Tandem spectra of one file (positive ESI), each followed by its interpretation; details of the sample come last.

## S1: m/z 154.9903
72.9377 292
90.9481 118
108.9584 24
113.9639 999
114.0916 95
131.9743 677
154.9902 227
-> Likely inorganic or metal-containing ion. It comes off at 15.4 min.

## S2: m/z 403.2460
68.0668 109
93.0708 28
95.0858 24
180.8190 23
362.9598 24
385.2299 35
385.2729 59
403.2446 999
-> Ion formula probably C22H36NaO5+. It comes off at 14.7 min.

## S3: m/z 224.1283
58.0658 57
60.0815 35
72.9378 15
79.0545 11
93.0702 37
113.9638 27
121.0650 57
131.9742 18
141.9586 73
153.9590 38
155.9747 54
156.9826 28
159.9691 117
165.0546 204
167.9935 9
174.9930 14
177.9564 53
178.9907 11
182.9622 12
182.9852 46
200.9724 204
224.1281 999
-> Ion formula probably C12H18NO3+. It comes off at 14.8 min.

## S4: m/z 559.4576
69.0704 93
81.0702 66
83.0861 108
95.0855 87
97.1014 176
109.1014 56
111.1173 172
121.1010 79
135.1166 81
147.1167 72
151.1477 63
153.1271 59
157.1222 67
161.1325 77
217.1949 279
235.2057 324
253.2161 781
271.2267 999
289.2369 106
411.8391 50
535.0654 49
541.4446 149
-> C32H63O7+; most likely C32H62O7 as [M+H]+. No structure assigned. This scan alone may not settle the call. It comes off at 15.4 min.
Annotated peaks: 289.2369 C16H33O4+; 271.2267 C16H31O3+; 253.2161 C16H29O2+; 235.2057 C16H27O+; 217.1949 C16H25+; 161.1325 C12H17+; 157.1222 C9H17O2+; 153.1271 C10H17O+; 151.1477 C11H19+; 147.1167 C11H15+; 135.1166 C10H15+; 121.1010 C9H13+; 111.1173 C8H15+; 109.1014 C8H13+; 97.1014 C7H13+; 95.0855 C7H11+; 83.0861 C6H11+; 81.0702 C6H9+; 69.0704 C5H9+
Chance of each structure for C32H62O7 [M+H]+: O=C(O)CCCCCCCCC(O)CCCCCCOC(=O)CCCCCCCCC(O)CCCCCCO 0.14; O=C(O)CCCCCCCCC(CCCCCCO)OC(=O)CCCCCCCCC(O)CCCCCCO 0.05; something else 0.81

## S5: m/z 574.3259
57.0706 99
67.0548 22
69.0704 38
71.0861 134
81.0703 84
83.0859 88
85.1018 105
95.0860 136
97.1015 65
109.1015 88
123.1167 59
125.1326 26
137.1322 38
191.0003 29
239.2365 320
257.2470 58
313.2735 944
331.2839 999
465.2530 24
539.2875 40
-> A weak lead: SQMG 16:0, C25H48O11S, [M+NH4]+. It comes off at 15.5 min.
Annotated peaks: 539.2875 C25H47O10S+ loss of H2O + NH3; 331.2839 C19H39O4+; 313.2735 C19H37O3+; 257.2470 C16H33O2+; 239.2365 C16H31O+; 123.1167 C9H15+; 109.1015 C8H13+; 97.1015 C7H13+; 95.0860 C7H11+; 85.1018 C6H13+; 83.0859 C6H11+; 81.0703 C6H9+; 71.0861 C5H11+; 57.0706 C4H9+

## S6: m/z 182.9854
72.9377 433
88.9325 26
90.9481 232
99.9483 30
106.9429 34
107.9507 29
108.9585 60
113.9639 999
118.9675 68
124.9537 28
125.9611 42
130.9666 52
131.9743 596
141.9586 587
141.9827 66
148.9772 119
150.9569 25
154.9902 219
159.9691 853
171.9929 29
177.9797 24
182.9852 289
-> Likely inorganic or metal-containing ion. It comes off at 14.9 min.

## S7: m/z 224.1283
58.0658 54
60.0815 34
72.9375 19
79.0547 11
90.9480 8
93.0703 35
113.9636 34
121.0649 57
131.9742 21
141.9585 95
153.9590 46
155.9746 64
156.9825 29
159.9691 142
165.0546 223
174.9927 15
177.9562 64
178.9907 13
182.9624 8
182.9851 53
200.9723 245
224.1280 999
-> Ion formula probably C12H18NO3+. It comes off at 15.4 min.

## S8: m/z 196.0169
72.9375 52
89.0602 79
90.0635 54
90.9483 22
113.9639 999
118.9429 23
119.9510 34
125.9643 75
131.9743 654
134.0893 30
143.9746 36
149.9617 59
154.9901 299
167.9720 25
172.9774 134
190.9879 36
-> Likely inorganic or metal-containing ion. It comes off at 15.4 min.

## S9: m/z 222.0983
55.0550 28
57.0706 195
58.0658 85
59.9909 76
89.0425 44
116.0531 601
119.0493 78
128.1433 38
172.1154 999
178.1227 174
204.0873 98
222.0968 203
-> [M+H]+ of C9H19NOS2; best candidate, uncertain: hydroxy N,N-dibutylcarbamodithioate, CCCCN(CCCC)C(=S)SO. It comes off at 15.0 min.
Annotated peaks: 222.0968 C9H20NOS2+ (precursor); 204.0873 C9H18NS2+ loss of H2O; 172.1154 C9H18NS+ loss of H2OS; 116.0531 C5H10NS+ loss of C4H10OS; 89.0425 C4H9S+ loss of C5H11NOS; 59.9909 CH2NS+ loss of C8H18OS; 58.0658 C3H8N+ loss of C6H12OS2; 57.0706 C4H9+ loss of C5H11NOS2
Chance of each structure for C9H19NOS2 [M+H]+: hydroxy N,N-dibutylcarbamodithioate, CCCCN(CCCC)C(=S)SO 0.58; something else 0.42

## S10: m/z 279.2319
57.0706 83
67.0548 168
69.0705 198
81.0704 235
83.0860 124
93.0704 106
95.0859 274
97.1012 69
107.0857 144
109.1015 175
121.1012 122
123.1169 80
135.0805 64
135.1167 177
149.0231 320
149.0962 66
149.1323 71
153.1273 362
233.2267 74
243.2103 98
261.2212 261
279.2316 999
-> Ion formula C18H31O2+; adduct and structure open. Class: Fatty Acyls. It comes off at 15.4 min.
Annotated peaks: 279.2316 C18H31O2+ (precursor); 261.2212 C18H29O+ loss of H2O; 243.2103 C18H27+ loss of 2 H2O; 233.2267 C17H29+ loss of CH2O2; 153.1273 C10H17O+ loss of C8H14O; 149.1323 C11H17+ loss of C7H14O2; 149.0962 C10H13O+ loss of C8H18O; 135.1167 C10H15+ loss of C8H16O2; 135.0805 C9H11O+ loss of C9H20O; 123.1169 C9H15+ loss of C9H16O2; 121.1012 C9H13+ loss of C9H18O2; 109.1015 C8H13+ loss of C10H18O2; 107.0857 C8H11+ loss of C10H20O2; 97.1012 C7H13+ loss of C11H18O2; 95.0859 C7H11+ loss of C11H20O2; 93.0704 C7H9+ loss of C11H22O2; 83.0860 C6H11+ loss of C12H20O2; 81.0704 C6H9+ loss of C12H22O2; 69.0705 C5H9+; 67.0548 C5H7+; 57.0706 C4H9+

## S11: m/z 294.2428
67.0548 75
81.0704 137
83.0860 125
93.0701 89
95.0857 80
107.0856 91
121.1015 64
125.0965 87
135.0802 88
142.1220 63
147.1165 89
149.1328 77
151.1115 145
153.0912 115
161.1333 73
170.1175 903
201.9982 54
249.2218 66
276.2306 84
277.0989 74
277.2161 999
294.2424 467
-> A weak lead: FA 18:3;O amide, C18H31NO2, [M+H]+. It comes off at 14.9 min.
Annotated peaks: 294.2424 C18H32NO2+ (precursor); 277.2161 C18H29O2+ loss of NH3; 249.2218 C17H29O+ loss of CH3NO; 170.1175 C9H16NO2+ loss of C9H16; 161.1333 C12H17+ loss of C6H15NO2; 153.0912 C9H13O2+ loss of C9H19N; 151.1115 C10H15O+ loss of C8H17NO; 149.1328 C11H17+ loss of C7H15NO2; 147.1165 C11H15+ loss of C7H17NO2; 142.1220 C8H16NO+ loss of C10H16O; 135.0802 C9H11O+ loss of C9H21NO; 125.0965 C8H13O+ loss of C10H19NO; 121.1015 C9H13+ loss of C9H19NO2; 107.0856 C8H11+ loss of C10H21NO2; 95.0857 C7H11+ loss of C11H21NO2; 93.0701 C7H9+; 83.0860 C6H11+; 81.0704 C6H9+; 67.0548 C5H7+

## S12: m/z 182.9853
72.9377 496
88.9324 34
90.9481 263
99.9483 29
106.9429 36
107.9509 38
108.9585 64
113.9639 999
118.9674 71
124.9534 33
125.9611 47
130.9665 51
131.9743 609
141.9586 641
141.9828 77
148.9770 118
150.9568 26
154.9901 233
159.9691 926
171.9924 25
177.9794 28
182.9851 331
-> Likely inorganic or metal-containing ion. It comes off at 15.4 min.

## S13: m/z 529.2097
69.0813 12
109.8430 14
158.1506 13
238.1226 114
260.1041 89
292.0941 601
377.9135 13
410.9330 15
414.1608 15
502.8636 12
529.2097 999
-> [M+Na]+ of C32H30N2O4; best candidate, uncertain: Asperphenamate, O=C(NC(COC(=O)C(Cc1ccccc1)NC(=O)c1ccccc1)Cc1ccccc1)c1ccccc1. Class: Carboxylic acids and derivatives. It comes off at 14.6 min.
Annotated peaks: 529.2097 C32H30N2NaO4+ (precursor); 292.0941 C16H15NNaO3+; 260.1041 C16H15NNaO+; 238.1226 C16H16NO+
Chance of each structure for C32H30N2O4 [M+Na]+: Asperphenamate, O=C(NC(COC(=O)C(Cc1ccccc1)NC(=O)c1ccccc1)Cc1ccccc1)c1ccccc1 0.66; Aurantiamide benzoate, O=C(NC(Cc1ccccc1)C(=O)NC(COC(=O)c1ccccc1)Cc1ccccc1)c1ccccc1 0.04; something else 0.30

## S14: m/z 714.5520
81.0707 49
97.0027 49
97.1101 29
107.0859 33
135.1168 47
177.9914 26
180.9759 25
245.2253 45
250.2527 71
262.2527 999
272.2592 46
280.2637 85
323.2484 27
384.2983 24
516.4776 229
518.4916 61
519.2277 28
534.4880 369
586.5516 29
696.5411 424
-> C40H76NO9+; most likely C40H75NO9 as [M+H]+. No structure assigned. Class: Sphingolipids. It comes off at 15.3 min.
Annotated peaks: 696.5411 C40H74NO8+ loss of H2O; 534.4880 C34H64NO3+ loss of C6H12O6; 516.4776 C34H62NO2+ loss of C6H14O7; 280.2637 C18H34NO+; 272.2592 C16H34NO2+; 262.2527 C18H32N+; 250.2527 C17H32N+; 135.1168 C10H15+; 81.0707 C6H9+

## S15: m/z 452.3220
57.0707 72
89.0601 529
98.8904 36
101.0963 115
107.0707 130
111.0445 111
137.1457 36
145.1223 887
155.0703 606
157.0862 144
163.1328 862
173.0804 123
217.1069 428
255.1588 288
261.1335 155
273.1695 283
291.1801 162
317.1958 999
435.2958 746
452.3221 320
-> Ion formula C22H46NO8+; adduct and structure open. It comes off at 15.4 min.
Annotated peaks: 452.3221 C22H46NO8+ (precursor); 435.2958 C22H43O8+ loss of NH3; 291.1801 C14H27O6+ loss of C8H19NO2; 217.1069 C10H17O5+; 173.0804 C8H13O4+; 163.1328 C8H19O3+; 157.0862 C8H13O3+; 155.0703 C8H11O3+; 145.1223 C8H17O2+; 111.0445 C6H7O2+; 107.0707 C4H11O3+; 101.0963 C6H13O+; 89.0601 C4H9O2+; 57.0707 C4H9+

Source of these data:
Species: Solanum
Instrument: Q Exactive Plus
Preparation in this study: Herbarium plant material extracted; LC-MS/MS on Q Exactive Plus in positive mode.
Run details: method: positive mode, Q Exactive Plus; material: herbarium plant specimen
Data set: RFA Herbarium Solanum samples 2018
